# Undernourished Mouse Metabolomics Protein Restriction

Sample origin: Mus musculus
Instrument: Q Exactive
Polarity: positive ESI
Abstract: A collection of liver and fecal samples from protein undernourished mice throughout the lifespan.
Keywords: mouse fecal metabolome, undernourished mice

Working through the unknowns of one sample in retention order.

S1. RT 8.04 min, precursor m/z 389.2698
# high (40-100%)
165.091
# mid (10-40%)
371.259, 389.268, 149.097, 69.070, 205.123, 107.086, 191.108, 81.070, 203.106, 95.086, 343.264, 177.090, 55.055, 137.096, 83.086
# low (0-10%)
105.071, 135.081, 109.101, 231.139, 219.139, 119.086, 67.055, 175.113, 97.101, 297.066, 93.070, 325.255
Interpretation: Composition C24H37O4+; not identified further. This scan alone may not settle the call.
Assigned peaks: 389.268: C24H37O4+ precursor; 371.259: C24H35O3+; 343.264: C23H35O2+; 231.139: C15H19O2+; 219.139: C14H19O2+; 205.123: C13H17O2+; 203.106: C13H15O2+; 177.090: C11H13O2+; 175.113: C12H15O+; 165.091: C10H13O2+; 149.097: C10H13O+; 137.096: C9H13O+; 135.081: C9H11O+; 119.086: C9H11+; 109.101: C8H13+; 107.086: C8H11+; 105.071: C8H9+; 97.101: C7H13+; 95.086: C7H11+; 93.070: C7H9+; 83.086: C6H11+; 81.070: C6H9+; 69.070: C5H9+; 67.055: C5H7+; 55.055: C4H7+

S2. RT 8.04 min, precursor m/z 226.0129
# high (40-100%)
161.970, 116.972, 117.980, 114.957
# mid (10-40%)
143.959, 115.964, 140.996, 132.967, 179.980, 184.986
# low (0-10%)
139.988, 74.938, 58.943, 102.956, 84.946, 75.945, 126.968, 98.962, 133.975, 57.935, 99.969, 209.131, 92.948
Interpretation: Reads as inorganic or metal-containing ion.

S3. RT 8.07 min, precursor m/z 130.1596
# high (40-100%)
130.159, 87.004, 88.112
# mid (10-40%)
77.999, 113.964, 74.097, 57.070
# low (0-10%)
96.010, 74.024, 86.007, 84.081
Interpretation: Composition C8H20N+; not identified further. May be an in-source fragment.

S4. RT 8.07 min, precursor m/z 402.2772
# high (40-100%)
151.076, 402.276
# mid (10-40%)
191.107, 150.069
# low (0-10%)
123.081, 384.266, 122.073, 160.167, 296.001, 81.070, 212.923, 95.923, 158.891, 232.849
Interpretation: Ranked ion formulas (unconfirmed): C21H41NO4P+, score 0.53. Top candidate: [M+H]+ of C21H40NO4P. Assuming C21H41NO4P+: peaks explained: 384.266 C21H39NO3P+, 123.081 C8H11O+, 81.070 C6H9+.

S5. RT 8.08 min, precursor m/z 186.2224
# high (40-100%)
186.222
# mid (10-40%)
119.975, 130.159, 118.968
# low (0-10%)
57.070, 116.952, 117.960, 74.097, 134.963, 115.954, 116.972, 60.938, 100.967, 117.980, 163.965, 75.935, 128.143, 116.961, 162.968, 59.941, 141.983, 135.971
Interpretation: Composition C12H28N+; not identified further.

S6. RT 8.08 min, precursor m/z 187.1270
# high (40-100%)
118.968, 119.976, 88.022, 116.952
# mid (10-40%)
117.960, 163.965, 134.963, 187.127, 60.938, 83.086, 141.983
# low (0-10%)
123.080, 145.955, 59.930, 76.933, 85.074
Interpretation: Ion formula probably C9H19N2S+. Much of the strong signal is not assigned to this ion.

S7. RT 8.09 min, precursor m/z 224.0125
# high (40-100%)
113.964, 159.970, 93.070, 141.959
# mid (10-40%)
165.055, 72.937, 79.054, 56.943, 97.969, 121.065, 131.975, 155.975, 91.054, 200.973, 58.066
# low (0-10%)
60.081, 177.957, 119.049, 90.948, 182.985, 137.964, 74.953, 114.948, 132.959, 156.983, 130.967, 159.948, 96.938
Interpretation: Reads as inorganic or metal-containing ion.

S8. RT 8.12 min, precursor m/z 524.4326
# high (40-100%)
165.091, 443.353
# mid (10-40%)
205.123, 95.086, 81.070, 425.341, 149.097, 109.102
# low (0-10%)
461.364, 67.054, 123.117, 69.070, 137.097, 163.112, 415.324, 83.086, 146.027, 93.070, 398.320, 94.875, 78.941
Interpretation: Likely formula C31H54O5 ([M+NH4]+, ion C31H58NO5+). Class: Prenol lipids.
Assigned peaks: 461.364: C29H49O4+; 443.353: C29H47O3+; 425.341: C29H45O2+; 205.123: C13H17O2+; 165.091: C10H13O2+; 163.112: C11H15O+; 149.097: C10H13O+; 137.097: C9H13O+; 123.117: C9H15+; 109.102: C8H13+; 95.086: C7H11+; 93.070: C7H9+; 83.086: C6H11+; 81.070: C6H9+; 69.070: C5H9+; 67.054: C5H7+

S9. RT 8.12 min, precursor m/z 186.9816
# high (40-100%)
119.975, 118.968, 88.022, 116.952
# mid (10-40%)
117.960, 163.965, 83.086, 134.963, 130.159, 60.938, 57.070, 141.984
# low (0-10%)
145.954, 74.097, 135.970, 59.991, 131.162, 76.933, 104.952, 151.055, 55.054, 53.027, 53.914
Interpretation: Reads as inorganic or metal-containing ion.

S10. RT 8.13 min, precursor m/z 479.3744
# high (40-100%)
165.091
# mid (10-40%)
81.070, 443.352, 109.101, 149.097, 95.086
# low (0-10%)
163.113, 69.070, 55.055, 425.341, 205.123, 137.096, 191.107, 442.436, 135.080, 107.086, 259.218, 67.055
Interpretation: Tentatively Cc1c(C)c2c(c(C)c1O)CCC(C)(CCCC(C)CCCC(C)(O)CCC(O)C(C)(C)O)O2 or a related isomer (C29H50O5, [M+H]+).
Structure candidates for C29H50O5 [M+H]+, most likely first: Cc1c(C)c2c(c(C)c1O)CCC(C)(CCCC(C)CCCC(C)(O)CCC(O)C(C)(C)O)O2: 0.12; CCC(O)C(O)CCC(C)(O)CCCC(C)CCCC1(C)CCc2c(C)c(O)c(C)c(C)c2O1: 0.06; Cc1c(C)c2c(c(C)c1O)CCC(C)(CCCC(CO)CCCC(CO)CCCC(C)CO)O2: 0.04; not listed: 0.78
Assigned peaks: 443.352: C29H47O3+; 425.341: C29H45O2+; 205.123: C13H17O2+; 191.107: C12H15O2+; 165.091: C10H13O2+; 149.097: C10H13O+; 137.096: C9H13O+; 135.080: C9H11O+; 109.101: C8H13+; 107.086: C8H11+; 95.086: C7H11+; 81.070: C6H9+; 69.070: C5H9+; 67.055: C5H7+; 55.055: C4H7+

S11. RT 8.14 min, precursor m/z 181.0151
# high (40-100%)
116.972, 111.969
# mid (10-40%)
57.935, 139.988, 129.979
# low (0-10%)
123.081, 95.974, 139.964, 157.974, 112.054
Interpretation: Reads as inorganic or metal-containing ion.

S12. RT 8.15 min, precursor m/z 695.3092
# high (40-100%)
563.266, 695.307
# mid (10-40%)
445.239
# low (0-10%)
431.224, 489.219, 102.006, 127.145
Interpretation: Ion formula probably C39H43N4O8+.
Structure candidates for C39H42N4O8 [M+H]+, most likely first: C=Cc1c(C)c2cc3[nH]c(cc4nc(cc5nc(cc1[nH]2)C(C)=C5CCC(=O)OC1OC(CO)C(O)C1O)C(CCC(=O)O)=C4C)c(C)c3C=C: 0.25; C=CC1=C(C)C2=CC3=NC(=CC4=NC(=CC5=NC(=CC1=N2)C(C)=C5CC)C(C)=C4CCC(=O)O)C(CCC(=O)OC1OCC(O)C(O)C1O)=C3C (in silico): 0.04; not listed: 0.71
Assigned peaks: 695.307: C39H43N4O8+ precursor; 563.266: C34H35N4O4+

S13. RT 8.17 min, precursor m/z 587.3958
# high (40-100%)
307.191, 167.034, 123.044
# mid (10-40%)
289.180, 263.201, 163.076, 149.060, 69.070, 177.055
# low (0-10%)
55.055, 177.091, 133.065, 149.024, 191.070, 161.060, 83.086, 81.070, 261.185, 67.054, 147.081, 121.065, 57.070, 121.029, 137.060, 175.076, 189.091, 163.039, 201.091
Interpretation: Tentatively Integracin B, CCCC(O)CCCCCCCc1cc(O)cc(O)c1C(=O)OC(CCC)CCCCCCCc1cc(O)cc(O)c1 or a related isomer (C35H54O7, [M+H]+).
Structure candidates for C35H54O7 [M+H]+, most likely first: Integracin B, CCCC(O)CCCCCCCc1cc(O)cc(O)c1C(=O)OC(CCC)CCCCCCCc1cc(O)cc(O)c1: 0.60; not listed: 0.40
Assigned peaks: 307.191: C18H27O4+; 289.180: C18H25O3+; 263.201: C17H27O2+; 191.070: C11H11O3+; 177.091: C11H13O2+; 177.055: C10H9O3+; 167.034: C8H7O4+; 163.076: C10H11O2+; 161.060: C10H9O2+; 149.060: C9H9O2+; 149.024: C8H5O3+; 133.065: C9H9O+; 123.044: C7H7O2+; 83.086: C6H11+; 69.070: C5H9+; 55.055: C4H7+

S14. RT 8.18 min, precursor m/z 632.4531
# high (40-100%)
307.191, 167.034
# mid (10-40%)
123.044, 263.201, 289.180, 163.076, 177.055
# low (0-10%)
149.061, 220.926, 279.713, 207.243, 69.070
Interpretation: Ranked ion formulas (unconfirmed): C37H62NO7+, score 0.55. Assuming C37H62NO7+: fragments: 307.191 C18H27O4+, 289.180 C18H25O3+, 263.201 C17H27O2+, 177.055 C10H9O3+, 167.034 C8H7O4+, 163.076 C10H11O2+, 123.044 C7H7O2+, 69.070 C5H9+.

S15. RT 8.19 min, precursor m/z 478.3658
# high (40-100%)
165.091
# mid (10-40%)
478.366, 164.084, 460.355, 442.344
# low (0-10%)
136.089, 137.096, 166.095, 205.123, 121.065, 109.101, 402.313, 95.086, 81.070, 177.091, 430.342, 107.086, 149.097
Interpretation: Ion formula probably C25H53NO5P+. Another ion of the same compound would help confirm this.
Assigned peaks: 478.366: C25H53NO5P+ precursor; 460.355: C25H51NO4P+; 442.344: C25H49NO3P+; 402.313: C22H45NO3P+; 205.123: C13H17O2+; 165.091: C10H13O2+; 137.096: C9H13O+; 121.065: C8H9O+; 109.101: C8H13+

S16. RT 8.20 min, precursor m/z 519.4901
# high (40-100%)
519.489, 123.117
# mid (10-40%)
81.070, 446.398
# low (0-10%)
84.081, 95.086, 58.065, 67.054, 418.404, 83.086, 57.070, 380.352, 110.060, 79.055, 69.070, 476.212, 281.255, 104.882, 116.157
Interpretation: Likely formula C33H62N2O2 ([M+H]+, ion C33H63N2O2+). This scan alone may not settle the call.
Structure candidates for C33H62N2O2 [M+H]+, most likely first: CCCCCCCCCCCCCCCCCCCCC1CC(=O)N(C2CC(C)(C)NC(C)(C)C2)C1=O (in silico): 0.16; CCCCCCCCCCC1(CCCCCCCCCC)CC(=O)N(C2CC(C)(C)NC(C)(C)C2)C1=O: 0.04; not listed: 0.80
Assigned peaks: 519.489: C33H63N2O2+ precursor; 446.398: C29H52NO2+; 418.404: C28H52NO+; 380.352: C24H46NO2+; 123.117: C9H15+; 110.060: C6H8NO+; 95.086: C7H11+; 84.081: C5H10N+; 83.086: C6H11+; 81.070: C6H9+; 79.055: C6H7+; 69.070: C5H9+; 67.054: C5H7+; 58.065: C3H8N+; 57.070: C4H9+

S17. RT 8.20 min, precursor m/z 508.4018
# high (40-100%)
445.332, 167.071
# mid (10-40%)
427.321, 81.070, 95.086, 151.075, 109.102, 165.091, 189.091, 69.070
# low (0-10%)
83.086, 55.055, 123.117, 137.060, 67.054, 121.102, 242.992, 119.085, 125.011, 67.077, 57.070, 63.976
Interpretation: Likely formula C30H50O5 ([M+NH4]+, ion C30H54NO5+).
Assigned peaks: 445.332: C28H45O4+; 427.321: C28H43O3+; 189.091: C12H13O2+; 167.071: C9H11O3+; 165.091: C10H13O2+; 151.075: C9H11O2+; 137.060: C8H9O2+; 123.117: C9H15+; 121.102: C9H13+; 119.085: C9H11+; 109.102: C8H13+; 95.086: C7H11+; 83.086: C6H11+; 81.070: C6H9+; 69.070: C5H9+; 67.054: C5H7+; 57.070: C4H9+; 55.055: C4H7+

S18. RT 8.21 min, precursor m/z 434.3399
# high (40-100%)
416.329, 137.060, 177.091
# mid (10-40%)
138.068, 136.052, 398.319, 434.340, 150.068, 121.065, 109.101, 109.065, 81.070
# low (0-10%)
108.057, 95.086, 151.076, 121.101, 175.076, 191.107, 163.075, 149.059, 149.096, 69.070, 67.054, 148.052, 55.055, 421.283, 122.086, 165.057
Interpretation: Ranked ion formulas (unconfirmed): C25H44N3O3+, score 0.65. Top candidate: [M+H]+ of C25H43N3O3. Assuming C25H44N3O3+: assigned ions: 416.329 C25H42N3O2+, 398.319 C25H40N3O+, 191.107 C12H15O2+, 177.091 C11H13O2+, 175.076 C11H11O2+, 163.075 C10H11O2+, 151.076 C9H11O2+, 149.096 C10H13O+, 149.059 C9H9O2+, 137.060 C8H9O2+, 121.101 C9H13+, 121.065 C8H9O+, 109.101 C8H13+, 109.065 C7H9O+, 95.086 C7H11+, 81.070 C6H9+, 69.070 C5H9+, 67.054 C5H7+, 55.055 C4H7+. Precursor loses H2O to 416.329, 2 H2O to 398.319.

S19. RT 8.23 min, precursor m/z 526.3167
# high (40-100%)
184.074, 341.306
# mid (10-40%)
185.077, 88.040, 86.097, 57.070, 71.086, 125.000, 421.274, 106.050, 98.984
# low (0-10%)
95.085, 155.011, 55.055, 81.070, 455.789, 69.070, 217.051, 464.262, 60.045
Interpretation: Tentatively the lipid LPS 18:0 (C24H48NO9P, [M+H]+).
Assigned peaks: 421.274: C21H42O6P+; 341.306: C21H41O3+; 184.074: C5H15NO4P+; 155.011: C3H8O5P+; 125.000: C2H6O4P+; 106.050: C3H8NO3+; 98.984: H4O4P+; 95.085: C7H11+; 88.040: C3H6NO2+; 86.097: C5H12N+; 81.070: C6H9+; 71.086: C5H11+; 69.070: C5H9+; 60.045: C2H6NO+; 57.070: C4H9+; 55.055: C4H7+
